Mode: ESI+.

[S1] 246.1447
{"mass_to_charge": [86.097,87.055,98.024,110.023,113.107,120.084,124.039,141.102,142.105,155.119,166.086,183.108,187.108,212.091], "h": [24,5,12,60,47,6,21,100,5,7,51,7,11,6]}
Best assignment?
[M+H]+ of C10H19N3O4; a weak lead is Asn-Leu, CC(C)CC(NC(=O)C(N)CC(N)=O)C(=O)O or something close to it. Estimated probability 0.65. Elutes at 0.6 min.
Peak assignments: 187.108 C8H15N2O3+ (loss of C2H5NO); 166.086 C9H12NO2+ (loss of CH8N2O2); 141.102 C7H13N2O+ (loss of C3H7NO3); 124.039 C6H6NO2+ (loss of C4H14N2O2); 113.107 C6H13N2+ (loss of C4H7NO4); 110.023 C5H4NO2+ (loss of C5H16N2O2); 98.024 C4H4NO2+ (loss of C6H16N2O2); 87.055 C3H7N2O+ (loss of C7H13NO3); 86.097 C5H12N+ (loss of C5H8N2O4)
Chance of each structure for C10H19N3O4 [M+H]+: Asn-Leu, CC(C)CC(NC(=O)C(N)CC(N)=O)C(=O)O, p=65%; Asparaginyl-Isoleucine, CCC(C)C(NC(=O)C(N)CC(N)=O)C(=O)O, p=4%; other, p=31%

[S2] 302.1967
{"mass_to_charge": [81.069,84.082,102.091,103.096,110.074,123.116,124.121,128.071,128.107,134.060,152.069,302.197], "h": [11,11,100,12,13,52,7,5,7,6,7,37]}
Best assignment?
By mass alone: 128.107 C7H14NO+, 128.071 C6H10NO2+, 102.091 C5H12NO+, 81.069 C6H9+. Elutes at 0.8 min.

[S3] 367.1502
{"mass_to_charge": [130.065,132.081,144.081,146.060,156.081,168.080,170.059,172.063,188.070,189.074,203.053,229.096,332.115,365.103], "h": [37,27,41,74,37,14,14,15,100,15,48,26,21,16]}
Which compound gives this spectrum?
Likely 1-beta-D-Glucopyranosyl-L-tryptophan, NC(Cc1cn(C2OC(CO)C(O)C(O)C2O)c2ccccc12)C(=O)O (C17H22N2O7, [M+H]+). Estimated probability 0.70. Elutes at 0.8 min.
Peak assignments: 188.070 C11H10NO2+ (loss of C6H13NO5); 172.063 C10H8N2O+•; 170.059 C11H8NO+ (loss of C6H15NO6); 168.080 C12H10N+ (loss of C5H13NO7); 156.081 C11H10N+; 146.060 C9H8NO+; 144.081 C10H10N+; 132.081 C9H10N+; 130.065 C9H8N+ indolylmethyl (quinolinium)
Chance of each structure for C17H22N2O7 [M+H]+: 1-beta-D-Glucopyranosyl-L-tryptophan, NC(Cc1cn(C2OC(CO)C(O)C(O)C2O)c2ccccc12)C(=O)O, p=70%; Tryptophan 2-C-mannoside, NC(Cc1c(C2OC(CO)C(O)C(O)C2O)[nH]c2ccccc12)C(=O)O, p=9%; other, p=21%

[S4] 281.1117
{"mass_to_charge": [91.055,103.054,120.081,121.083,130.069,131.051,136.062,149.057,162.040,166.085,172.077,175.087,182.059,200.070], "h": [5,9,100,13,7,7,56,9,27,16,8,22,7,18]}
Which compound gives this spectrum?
By mass alone: 136.062 C5H6N5+, 120.081 C8H10N+, 103.054 C8H7+, 91.055 C7H7+. Elutes at 1.0 min.

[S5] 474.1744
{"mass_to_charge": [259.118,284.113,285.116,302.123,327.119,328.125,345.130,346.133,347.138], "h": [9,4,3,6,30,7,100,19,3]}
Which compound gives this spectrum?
Likely Folinic acid, Nc1nc(=O)c2c([nH]1)NCC(CNc1ccc(C(=O)NC(CCC(=O)O)C(=O)O)cc1)N2C=O (C20H23N7O7, [M+H]+). Estimated probability 0.74. Elutes at 1.1 min.
Peak assignments: 345.130 C15H17N6O4+ (loss of C5H7NO3)
Chance of each structure for C20H23N7O7 [M+H]+: Folinic acid, Nc1nc(=O)c2c([nH]1)NCC(CNc1ccc(C(=O)NC(CCC(=O)O)C(=O)O)cc1)N2C=O, p=74%; CN1C(=O)c2nc(N)nc(=O)n2CC1CNc1ccc(C(=O)NC(CCC(=O)O)C(=O)O)cc1, p=5%; 10-Formyltetrahydrofolate, Nc1nc2c(c(=O)[nH]1)NC(CN(C=O)c1ccc(C(=O)NC(CCC(=O)O)C(=O)O)cc1)CN2, p=3%; other, p=18%

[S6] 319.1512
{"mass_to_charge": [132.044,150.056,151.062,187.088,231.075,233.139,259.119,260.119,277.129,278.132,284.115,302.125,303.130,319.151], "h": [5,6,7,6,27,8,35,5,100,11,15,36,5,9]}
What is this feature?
Best ion formula, uncertain: C14H19N6O3+. Estimated probability 0.77. Elutes at 2.1 min.
Peak assignments: 319.151 precursor; 302.125 C14H16N5O3+ (loss of NH3); 284.115 C14H14N5O2+ (loss of H2O + NH3); 277.129 C13H17N4O3+ (loss of CH2N2); 259.119 C13H15N4O2+ (loss of CH4N2O); 233.139 C12H17N4O+ (loss of C2H2N2O2); 231.075 C10H9N5O2+•; 132.044 C8H6NO+ (loss of C6H13N5O2)

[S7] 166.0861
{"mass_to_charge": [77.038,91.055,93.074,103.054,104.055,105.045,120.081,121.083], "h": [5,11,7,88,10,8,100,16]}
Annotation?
[M+H]+ of C9H11NO2; probably Phenylalanine, NC(Cc1ccccc1)C(=O)O or a near isomer. Likely class: Carboxylic acids and derivatives. Estimated probability 0.73. Elutes at 3.0 min.
Peak assignments: 120.081 C8H10N+ (loss of CH2O2); 103.054 C8H7+ (loss of CH5NO2); 91.055 C7H7+ (loss of C2H5NO2); 77.038 C6H5+ (loss of C3H7NO2)
Chance of each structure for C9H11NO2 [M+H]+: Phenylalanine, NC(Cc1ccccc1)C(=O)O, p=46%; other, p=54%

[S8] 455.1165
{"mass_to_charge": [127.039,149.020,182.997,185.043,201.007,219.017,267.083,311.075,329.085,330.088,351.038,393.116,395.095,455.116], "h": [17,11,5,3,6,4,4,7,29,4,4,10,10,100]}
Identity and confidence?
[M+Na]+ of C18H24O12; a weak lead is Licoagroside B, Cc1occc(=O)c1OC1OC(COC(=O)CC(C)(O)CC(=O)O)C(O)C(O)C1O or something close to it. Estimated probability 0.69. Elutes at 3.1 min.
Peak assignments: 455.116 precursor; 395.095 C16H20NaO10+ (loss of C2H4O2); 393.116 C17H22NaO9+ (loss of CH2O3); 329.085 C12H18NaO9+ (loss of C6H6O3); 267.083 C11H16NaO6+ (loss of C7H8O6); 185.043 C6H10NaO5+; 149.020 C6H6NaO3+; 127.039 C6H7O3+
Chance of each structure for C18H24O12 [M+Na]+: Licoagroside B, Cc1occc(=O)c1OC1OC(COC(=O)CC(C)(O)CC(=O)O)C(O)C(O)C1O, p=69%; other, p=31%

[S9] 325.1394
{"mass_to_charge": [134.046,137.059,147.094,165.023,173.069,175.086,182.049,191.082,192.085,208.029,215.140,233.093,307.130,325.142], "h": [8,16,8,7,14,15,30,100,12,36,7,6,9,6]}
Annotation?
Tentatively Quinoxalinedione + 2Methyl +, Cc1cc2[nH]c(=O)c(=O)n(CC(O)C(O)C(O)CO)c2cc1C (C15H20N2O6, [M+H]+). Estimated probability 0.64. Elutes at 3.2 min.
Peak assignments: 325.142 precursor; 307.130 C15H19N2O5+ (loss of H2O); 191.082 C10H11N2O2+ (loss of C5H10O4); 175.086 C10H11N2O+ (loss of C5H10O5); 137.059 C8H9O2+ (loss of C7H12N2O4)
Chance of each structure for C15H20N2O6 [M+H]+: Quinoxalinedione + 2Methyl +, Cc1cc2[nH]c(=O)c(=O)n(CC(O)C(O)C(O)CO)c2cc1C, p=64%; other, p=36%

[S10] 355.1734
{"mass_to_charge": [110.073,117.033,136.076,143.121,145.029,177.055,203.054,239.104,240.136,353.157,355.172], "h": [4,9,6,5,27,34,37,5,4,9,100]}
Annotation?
Candidate ion formulas, none certain: C16H28NaO7+ (score 0.20, explains 86%). By mass alone: 136.076 C8H10NO+. Elutes at 3.3 min.

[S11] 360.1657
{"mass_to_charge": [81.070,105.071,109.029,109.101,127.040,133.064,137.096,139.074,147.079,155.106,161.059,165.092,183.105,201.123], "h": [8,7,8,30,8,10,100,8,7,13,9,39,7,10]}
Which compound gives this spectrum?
Best ion formula, uncertain: C16H26NO8+. Estimated probability 0.86. Elutes at 3.5 min.
Peak assignments: 165.092 C10H13O2+ (loss of C6H13NO6); 161.059 C10H9O2+ (loss of C6H17NO6); 155.106 C9H15O2+; 139.074 C8H11O2+; 137.096 C9H13O+; 133.064 C9H9O+; 109.101 C8H13+; 109.029 C6H5O2+; 105.071 C8H9+; 81.070 C6H9+

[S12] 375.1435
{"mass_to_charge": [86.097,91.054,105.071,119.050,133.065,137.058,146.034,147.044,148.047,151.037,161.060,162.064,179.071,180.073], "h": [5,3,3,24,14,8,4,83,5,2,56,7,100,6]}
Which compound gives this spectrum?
Likely formula C20H22O7 ([M+H]+, ion C20H23O7+). Estimated probability 0.76. Elutes at 3.5 min.
Peak assignments: 179.071 C10H11O3+ (loss of C10H12O4); 161.060 C10H9O2+; 147.044 C9H7O2+; 133.065 C9H9O+; 119.050 C8H7O+
Chance of each structure for C20H22O7 [M+H]+: Erythro-Guaiacylglycerol-beta-coniferyl aldehyde ether, COc1cc(C(O)C(CO)Oc2ccc(C=CC=O)cc2OC)ccc1O, p=21%; COc1cc(C(O)C(O)COc2ccc(C=CC=O)cc2OC)ccc1O, p=12%; other, p=67%

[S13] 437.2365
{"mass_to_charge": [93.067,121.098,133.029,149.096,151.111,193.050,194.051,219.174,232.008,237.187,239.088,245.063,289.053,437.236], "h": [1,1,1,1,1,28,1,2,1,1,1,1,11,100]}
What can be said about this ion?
Best ion formula, uncertain: C18H38NaO10+. This ion alone may not settle the call. Elutes at 3.5 min.

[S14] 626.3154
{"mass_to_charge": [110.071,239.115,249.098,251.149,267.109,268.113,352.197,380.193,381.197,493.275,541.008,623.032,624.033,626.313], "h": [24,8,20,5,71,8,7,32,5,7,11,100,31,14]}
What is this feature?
Best ion formula, uncertain: C27H44N7O10+. Estimated probability 0.56. Elutes at 3.6 min.
Peak assignments: 626.313 precursor; 267.109 C11H15N4O4+; 249.098 C11H13N4O3+; 110.071 C5H8N3+

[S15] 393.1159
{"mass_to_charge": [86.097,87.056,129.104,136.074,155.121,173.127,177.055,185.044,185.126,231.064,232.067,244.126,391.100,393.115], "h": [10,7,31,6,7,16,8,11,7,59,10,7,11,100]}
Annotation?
Neutral losses: C6H10O5 to 231.064. By mass alone: 86.097 C5H12N+. Elutes at 3.6 min.

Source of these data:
Source given for the study: food metagenome
Mass spectrometer: maXis
Sample metadata: extract: ethanol; material: Carrot_juice; method: C18 RP-UHPLC, positive mode, maXis Impact
Title: GFOP - Food - Plate8 normalLQ
Tags: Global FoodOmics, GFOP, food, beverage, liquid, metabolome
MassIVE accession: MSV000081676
